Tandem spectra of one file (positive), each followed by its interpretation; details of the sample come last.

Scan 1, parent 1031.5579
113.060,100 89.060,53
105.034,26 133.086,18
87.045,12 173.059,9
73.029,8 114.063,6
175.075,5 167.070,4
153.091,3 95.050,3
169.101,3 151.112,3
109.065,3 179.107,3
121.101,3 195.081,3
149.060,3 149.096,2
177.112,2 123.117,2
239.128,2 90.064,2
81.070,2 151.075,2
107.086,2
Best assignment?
Low-mass fragments fit 89.060 C4H9O2+, 87.045 C4H7O2+, 73.029 C3H5O2+. Often a marker: 89.060 (polyethylene glycol unit); isomers are possible. RT 20.0 min.

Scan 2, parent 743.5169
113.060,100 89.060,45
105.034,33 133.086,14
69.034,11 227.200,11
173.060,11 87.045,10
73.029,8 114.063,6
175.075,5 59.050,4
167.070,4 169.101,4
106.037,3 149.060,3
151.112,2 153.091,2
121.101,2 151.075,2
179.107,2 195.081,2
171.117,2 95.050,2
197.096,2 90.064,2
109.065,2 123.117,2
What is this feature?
Best ion formula, uncertain: C37H75O14+. Estimated probability 0.56. RT 20.0 min.
Chance of each structure for C37H74O14 [M+H]+: CCCCCCCCCCCC(=O)OCCOCCOCCOCCOCCOCCOCCOCCOCCOCCOCCOCCOC: 0.39; other: 0.61
Fragment ions: m/z 59.050 C3H7O+; m/z 69.034 C4H5O+; m/z 73.029 C3H5O2+; m/z 87.045 C4H7O2+; m/z 89.060 C4H9O2+; m/z 105.034 C7H5O+; m/z 113.060 C6H9O2+; m/z 175.075 C11H11O2+; m/z 227.200 C14H27O2+

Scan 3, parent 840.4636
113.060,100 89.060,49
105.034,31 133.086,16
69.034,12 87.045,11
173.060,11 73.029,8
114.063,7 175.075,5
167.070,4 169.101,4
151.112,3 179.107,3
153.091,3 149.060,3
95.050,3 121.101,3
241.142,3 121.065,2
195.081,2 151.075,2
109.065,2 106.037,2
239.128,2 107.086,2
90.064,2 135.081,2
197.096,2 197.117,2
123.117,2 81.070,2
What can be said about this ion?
Low-mass fragments fit 89.060 C4H9O2+, 87.045 C4H7O2+, 73.029 C3H5O2+. Often a marker: 89.060 (polyethylene glycol unit); isomers are possible. RT 20.0 min.

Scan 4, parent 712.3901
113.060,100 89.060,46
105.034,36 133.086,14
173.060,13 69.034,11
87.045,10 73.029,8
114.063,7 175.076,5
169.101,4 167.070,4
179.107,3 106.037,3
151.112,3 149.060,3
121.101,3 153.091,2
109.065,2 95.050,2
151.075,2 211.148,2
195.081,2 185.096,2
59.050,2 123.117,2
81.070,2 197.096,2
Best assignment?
Ranked ion formulas (unconfirmed): C36H58NO13+ (score 0.29, explains 93%). Low-mass fragments fit 89.060 C4H9O2+, 87.045 C4H7O2+, 73.029 C3H5O2+. Often a marker: 89.060 (polyethylene glycol unit); isomers are possible. RT 20.0 min.

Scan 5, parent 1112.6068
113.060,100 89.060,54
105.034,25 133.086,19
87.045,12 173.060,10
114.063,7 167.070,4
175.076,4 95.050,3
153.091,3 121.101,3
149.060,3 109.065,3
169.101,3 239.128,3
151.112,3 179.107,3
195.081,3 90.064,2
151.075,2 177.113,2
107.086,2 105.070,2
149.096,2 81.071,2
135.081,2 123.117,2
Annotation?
Low-mass fragments fit 89.060 C4H9O2+, 87.045 C4H7O2+. Often a marker: 89.060 (polyethylene glycol unit); isomers are possible. RT 20.0 min.

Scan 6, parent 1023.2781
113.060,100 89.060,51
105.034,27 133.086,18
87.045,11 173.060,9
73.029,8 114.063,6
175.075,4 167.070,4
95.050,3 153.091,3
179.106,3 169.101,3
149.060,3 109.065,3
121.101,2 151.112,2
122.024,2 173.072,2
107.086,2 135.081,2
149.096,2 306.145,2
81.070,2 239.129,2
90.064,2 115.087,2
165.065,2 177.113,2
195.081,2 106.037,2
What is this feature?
Low-mass fragments fit 89.060 C4H9O2+, 87.045 C4H7O2+, 73.029 C3H5O2+. Often a marker: 89.060 (polyethylene glycol unit); isomers are possible. RT 20.0 min.

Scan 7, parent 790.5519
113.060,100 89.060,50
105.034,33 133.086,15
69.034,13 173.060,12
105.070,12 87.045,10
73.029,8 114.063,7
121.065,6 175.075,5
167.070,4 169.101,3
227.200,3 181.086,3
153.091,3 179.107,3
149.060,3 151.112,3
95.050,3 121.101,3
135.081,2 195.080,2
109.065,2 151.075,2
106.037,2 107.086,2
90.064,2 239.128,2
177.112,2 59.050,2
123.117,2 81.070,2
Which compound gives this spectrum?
Best ion formula, uncertain: C38H80NO15+. Estimated probability 0.68. RT 20.0 min.
Chance of each structure for C38H76O15 [M+NH4]+: CCCCCCCCCCCC(=O)OCCOCCOCCOCCOCCOCCOCCOCCOCCOCCOCCOCCOCCO: 0.41; other: 0.59
Fragment ions: m/z 69.034 C4H5O+; m/z 73.029 C3H5O2+; m/z 87.045 C4H7O2+; m/z 89.060 C4H9O2+; m/z 105.034 C7H5O+; m/z 105.070 C8H9+; m/z 113.060 C6H9O2+; m/z 121.065 C8H9O+; m/z 167.070 C9H11O3+; m/z 175.075 C11H11O2+

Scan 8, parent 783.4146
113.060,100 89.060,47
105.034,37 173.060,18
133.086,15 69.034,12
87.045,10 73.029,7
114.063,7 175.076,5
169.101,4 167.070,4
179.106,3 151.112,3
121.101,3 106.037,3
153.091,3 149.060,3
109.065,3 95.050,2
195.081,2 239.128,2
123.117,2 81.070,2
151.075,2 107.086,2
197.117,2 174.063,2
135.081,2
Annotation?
Low-mass fragments fit 89.060 C4H9O2+, 87.045 C4H7O2+, 73.029 C3H5O2+. Often a marker: 89.060 (polyethylene glycol unit); isomers are possible. RT 20.0 min.

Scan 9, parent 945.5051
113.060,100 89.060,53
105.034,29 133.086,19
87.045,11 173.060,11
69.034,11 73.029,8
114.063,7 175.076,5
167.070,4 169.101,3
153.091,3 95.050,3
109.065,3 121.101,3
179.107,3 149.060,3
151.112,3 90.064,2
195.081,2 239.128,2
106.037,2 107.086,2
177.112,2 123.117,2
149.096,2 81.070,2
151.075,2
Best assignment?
Low-mass fragments fit 89.060 C4H9O2+, 87.045 C4H7O2+, 73.029 C3H5O2+. Often a marker: 89.060 (polyethylene glycol unit); isomers are possible. RT 20.0 min.

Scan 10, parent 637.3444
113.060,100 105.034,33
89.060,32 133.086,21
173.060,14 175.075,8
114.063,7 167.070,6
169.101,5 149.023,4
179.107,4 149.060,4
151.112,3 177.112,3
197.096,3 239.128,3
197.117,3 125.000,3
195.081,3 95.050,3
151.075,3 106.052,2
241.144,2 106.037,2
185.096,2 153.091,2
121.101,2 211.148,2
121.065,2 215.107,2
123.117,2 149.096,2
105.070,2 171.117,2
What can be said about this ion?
Ranked ion formulas (unconfirmed): C30H53O14+ (score 0.32, explains 93%). Low-mass fragments fit 89.060 C4H9O2+. Often a marker: 89.060 (polyethylene glycol unit); isomers are possible. RT 20.0 min.

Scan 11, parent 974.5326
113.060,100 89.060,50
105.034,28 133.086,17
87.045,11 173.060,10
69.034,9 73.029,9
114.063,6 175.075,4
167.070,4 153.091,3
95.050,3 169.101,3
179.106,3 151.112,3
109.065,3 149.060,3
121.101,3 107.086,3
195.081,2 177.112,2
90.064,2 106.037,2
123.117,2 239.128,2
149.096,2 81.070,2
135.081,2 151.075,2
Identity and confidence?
Best ion formula, uncertain: C48H80NO19+. Estimated probability 0.56. RT 20.1 min.
Fragment ions: m/z 69.034 C4H5O+; m/z 73.029 C3H5O2+; m/z 87.045 C4H7O2+; m/z 89.060 C4H9O2+; m/z 105.034 C7H5O+; m/z 113.060 C6H9O2+; m/z 167.070 C9H11O3+; m/z 175.075 C11H11O2+

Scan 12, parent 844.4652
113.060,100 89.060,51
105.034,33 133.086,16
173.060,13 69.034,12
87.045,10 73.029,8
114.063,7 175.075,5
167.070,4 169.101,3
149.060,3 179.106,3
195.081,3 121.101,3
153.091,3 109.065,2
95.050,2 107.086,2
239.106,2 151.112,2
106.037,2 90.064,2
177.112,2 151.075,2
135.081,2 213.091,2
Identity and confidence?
Low-mass fragments fit 89.060 C4H9O2+, 87.045 C4H7O2+, 73.029 C3H5O2+. Often a marker: 89.060 (polyethylene glycol unit); isomers are possible. RT 20.1 min.

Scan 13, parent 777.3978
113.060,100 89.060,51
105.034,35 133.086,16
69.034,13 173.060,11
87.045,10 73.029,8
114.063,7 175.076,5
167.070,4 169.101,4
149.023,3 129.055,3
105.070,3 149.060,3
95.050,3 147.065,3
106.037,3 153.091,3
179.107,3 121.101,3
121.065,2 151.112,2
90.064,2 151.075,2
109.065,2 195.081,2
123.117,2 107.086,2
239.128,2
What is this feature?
Low-mass fragments fit 89.060 C4H9O2+, 87.045 C4H7O2+, 73.029 C3H5O2+. Often a marker: 89.060 (polyethylene glycol unit); isomers are possible. RT 20.1 min.

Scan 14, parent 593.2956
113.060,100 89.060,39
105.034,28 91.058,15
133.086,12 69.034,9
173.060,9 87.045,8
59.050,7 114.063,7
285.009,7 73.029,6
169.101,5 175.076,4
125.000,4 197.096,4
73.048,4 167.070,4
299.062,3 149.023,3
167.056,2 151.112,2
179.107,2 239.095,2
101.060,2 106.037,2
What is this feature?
Low-mass fragments fit 89.060 C4H9O2+, 87.045 C4H7O2+, 73.029 C3H5O2+, 59.050 C3H7O+. Often a marker: 89.060 (polyethylene glycol unit); isomers are possible. RT 20.1 min.

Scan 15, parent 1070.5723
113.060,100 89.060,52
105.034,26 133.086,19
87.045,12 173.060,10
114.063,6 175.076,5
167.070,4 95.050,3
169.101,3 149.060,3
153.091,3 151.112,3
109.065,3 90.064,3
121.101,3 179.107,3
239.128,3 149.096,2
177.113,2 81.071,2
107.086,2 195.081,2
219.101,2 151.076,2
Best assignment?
Low-mass fragments fit 89.060 C4H9O2+, 87.045 C4H7O2+. Often a marker: 89.060 (polyethylene glycol unit); isomers are possible. RT 20.1 min.

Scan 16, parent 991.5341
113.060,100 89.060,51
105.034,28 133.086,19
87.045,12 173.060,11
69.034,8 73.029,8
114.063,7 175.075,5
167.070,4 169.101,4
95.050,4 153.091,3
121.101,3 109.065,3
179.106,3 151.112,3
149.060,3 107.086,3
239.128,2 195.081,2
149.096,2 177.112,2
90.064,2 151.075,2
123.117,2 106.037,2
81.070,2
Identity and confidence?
Low-mass fragments fit 89.060 C4H9O2+, 87.045 C4H7O2+, 73.029 C3H5O2+. Often a marker: 89.060 (polyethylene glycol unit); isomers are possible. RT 20.1 min.

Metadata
Sample origin: Theonella swinhoei
MS platform: Q Exactive
Study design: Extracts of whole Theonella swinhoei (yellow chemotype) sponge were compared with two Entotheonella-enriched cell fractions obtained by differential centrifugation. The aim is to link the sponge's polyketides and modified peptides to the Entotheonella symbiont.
This injection: strain: yellow chemotype
Title: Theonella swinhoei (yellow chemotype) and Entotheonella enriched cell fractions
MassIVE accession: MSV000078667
